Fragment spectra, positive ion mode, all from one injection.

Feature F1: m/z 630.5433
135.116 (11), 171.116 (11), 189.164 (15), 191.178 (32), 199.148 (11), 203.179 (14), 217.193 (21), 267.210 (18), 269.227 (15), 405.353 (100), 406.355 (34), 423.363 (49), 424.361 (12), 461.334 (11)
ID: C40H72NO4+; most likely C40H68O4 as [M+NH4]+. No structure assigned. Some main peaks are unassigned, so the spectrum may be mixed. RT = 608 s

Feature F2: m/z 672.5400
147.115 (4), 149.058 (9), 151.041 (4), 167.069 (12, C9H11O3+), 181.122 (9, C11H17O2+), 185.084 (5), 193.048 (14), 194.054 (5), 195.064 (13, C10H11O4+), 211.060 (26, C10H11O5+), 213.075 (100, C10H13O5+), 214.077 (12), 231.086 (17, C10H15O6+), 253.070 (5, C12H13O6+)
ID: Best ion formula, uncertain: C38H74NO8+. RT = 561 s

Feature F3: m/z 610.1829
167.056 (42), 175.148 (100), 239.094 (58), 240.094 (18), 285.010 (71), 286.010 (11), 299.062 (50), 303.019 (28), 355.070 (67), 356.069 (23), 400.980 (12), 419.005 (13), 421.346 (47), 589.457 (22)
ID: Reads as siloxane background ion. A better scan would help confirm this. RT = 607 s

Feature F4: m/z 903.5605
520.245 (19, C29H34N3O6+), 531.237 (21), 533.254 (32), 591.261 (100, C35H35N4O5+), 592.261 (47), 593.276 (51, C35H37N4O5+), 594.270 (16, C36H38N2O6+•), 607.253 (29, C35H35N4O6+), 608.266 (24, C37H38NO7+), 609.270 (44, C35H37N4O6+), 610.275 (22), 773.429 (23, C47H57N4O6+ loss of C8H18O), 901.544 (36), 903.562 (62, C55H75N4O7+ (precursor))
ID: C55H75N4O7+; most likely C55H74N4O7 as [M+H]+. No structure assigned. RT = 600 s

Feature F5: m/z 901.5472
520.249 (11, C34H34NO4+), 533.252 (37), 534.253 (11), 548.285 (14, C32H40N2O6+•), 592.266 (35, C37H38NO6+), 593.275 (100, C35H37N4O5+), 594.288 (25, C40H38N2O3+•), 609.268 (13, C35H37N4O6+), 869.516 (23, C54H69N4O6+ loss of CH4O), 870.526 (14, C54H70N4O6+•), 883.522 (13), 884.530 (10), 885.540 (30), 901.547 (43, C55H73N4O7+ (precursor))
ID: Best ion formula, uncertain: C55H73N4O7+. This ion alone may not settle the call. RT = 584 s

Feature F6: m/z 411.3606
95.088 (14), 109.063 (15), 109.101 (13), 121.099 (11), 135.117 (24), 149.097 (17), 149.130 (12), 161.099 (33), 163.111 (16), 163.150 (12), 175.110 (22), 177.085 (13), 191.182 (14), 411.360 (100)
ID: Best ion formula, uncertain: C29H47O+. RT = 577 s

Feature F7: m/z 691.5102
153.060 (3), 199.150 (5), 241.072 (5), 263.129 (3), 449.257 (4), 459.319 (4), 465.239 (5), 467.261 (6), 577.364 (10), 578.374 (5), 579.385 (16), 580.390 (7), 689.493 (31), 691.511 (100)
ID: No confident formula. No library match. RT = 596 s

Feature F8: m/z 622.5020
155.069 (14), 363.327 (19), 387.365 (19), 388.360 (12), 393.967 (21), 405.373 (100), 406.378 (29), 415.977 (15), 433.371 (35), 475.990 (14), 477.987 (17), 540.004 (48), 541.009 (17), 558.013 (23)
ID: Best ion formula, uncertain: C37H68NO6+. A better scan would help confirm this. RT = 590 s

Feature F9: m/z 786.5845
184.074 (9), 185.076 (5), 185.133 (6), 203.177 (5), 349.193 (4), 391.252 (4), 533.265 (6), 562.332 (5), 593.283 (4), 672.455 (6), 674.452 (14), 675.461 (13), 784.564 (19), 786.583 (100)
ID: No confident formula. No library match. RT = 596 s

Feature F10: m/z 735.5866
154.147 (9), 164.120 (8), 178.050 (8, C9H8NO3+), 233.125 (11), 279.137 (32, C19H19O2+), 280.140 (10), 391.256 (100), 392.261 (23), 409.273 (44), 521.390 (28), 539.402 (16, C30H55N2O6+ loss of C13H24O), 623.478 (11, C36H65NO7+•), 651.522 (13), 735.589 (23, C43H79N2O7+ (precursor))
ID: Best ion formula, uncertain: C43H79N2O7+. RT = 582 s

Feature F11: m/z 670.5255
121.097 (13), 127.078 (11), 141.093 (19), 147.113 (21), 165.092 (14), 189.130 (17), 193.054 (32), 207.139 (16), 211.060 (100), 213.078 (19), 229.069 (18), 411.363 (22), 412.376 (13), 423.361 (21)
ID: Best ion formula, uncertain: C38H72NO8+. A better scan would help confirm this. RT = 566 s

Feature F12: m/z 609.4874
111.044 (9, C6H7O2+), 125.061 (6), 135.119 (4), 145.100 (5, C11H13+), 163.113 (9), 165.091 (100, C10H13O2+), 166.095 (19), 175.074 (7), 177.092 (6, C11H13O2+), 181.122 (36, C11H17O2+), 199.110 (5), 203.106 (12, C13H15O2+), 205.121 (6, C13H17O2+), 217.122 (12, C14H17O2+)
ID: Best ion formula, uncertain: C40H65O4+. RT = 574 s

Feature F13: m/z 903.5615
533.258 (40, C35H35NO4+•), 575.261 (16, C32H37N3O7+•), 591.262 (14, C35H35N4O5+), 592.264 (33), 593.279 (76, C37H39NO6+•), 594.277 (33), 595.279 (10), 611.245 (9), 825.527 (11), 867.536 (9, C55H71N4O5+ loss of 2 H2O), 885.560 (50), 886.560 (29, C55H74N4O6+•), 901.558 (18), 903.567 (100, C55H75N4O7+ (precursor))
ID: Best ion formula, uncertain: C55H75N4O7+. RT = 569 s

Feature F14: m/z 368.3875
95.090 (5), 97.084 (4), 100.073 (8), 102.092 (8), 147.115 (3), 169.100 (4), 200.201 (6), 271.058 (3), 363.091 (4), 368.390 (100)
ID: Best ion formula, uncertain: C24H50NO+. RT = 569 s

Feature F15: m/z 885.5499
533.257 (51, C33H33N4O3+), 534.252 (18, C34H34N2O4+•), 567.441 (18), 591.262 (30, C35H35N4O5+), 592.269 (38, C37H38NO6+), 593.275 (100, C35H37N4O5+), 594.261 (11, C35H36N3O6+), 595.271 (14, C40H37NO4+•), 608.271 (14), 609.266 (26), 867.538 (33, C55H71N4O5+ loss of H2O), 868.559 (11), 869.551 (19), 885.552 (30, C55H73N4O6+ (precursor))
ID: Best ion formula, uncertain: C55H73N4O6+. RT = 593 s.
Chance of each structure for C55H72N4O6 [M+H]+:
  12% CCC1c2cc3[nH]c4c(c3C)C(=O)C(C(=O)OC)=c4c3nc(cc4[nH]c(cc(n2)C1C)c(=C(C)O)c4C)C(C)C3CCC(=O)OCC=C(C)CCCC(C)CCC=C(C)CCC=C(C)C
  9% CC=C1c2cc3[nH]c4c(c3C)C(=O)C(C(=O)OC)=c4c3nc(cc4[nH]c(cc(n2)C1C)c(=C(C)O)c4C)C(C)C3CCC(=O)OCC=C(C)CCCC(C)CCCC(C)CCC=C(C)C
  5% C=CC1=C(C)C2=NC1=CC1=NC(=CC3=NC4=C(C5=NC(=C2)C(C)C5CCC(=O)OCC=C(C)CCCC(C)CCC(O)C(C)CCCC(C)C)C(C(=O)OC)C(=O)C4=C3C)C(CC)=C1C
  5% CC=C1c2cc3[nH]c4c(c5nc(cc6[nH]c(cc(n2)C1C)c(C(C)=O)c6C)C(C)C5CCC(=O)OCC=C(C)CCCC(C)CCCC(C)CCC=C(C)C)C(C(=O)OC)=C(O)c4c3C
  69% none of these

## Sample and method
Source: Atta texana
Mass spectrometer: maXis
Study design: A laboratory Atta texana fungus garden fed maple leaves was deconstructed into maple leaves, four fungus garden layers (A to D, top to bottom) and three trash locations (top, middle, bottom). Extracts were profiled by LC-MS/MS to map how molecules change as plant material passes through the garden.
Material: fungus garden
Method: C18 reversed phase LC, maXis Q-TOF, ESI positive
Extract: dichloromethane-methanol (2:1)
Setting: fungus garden layer C
Project: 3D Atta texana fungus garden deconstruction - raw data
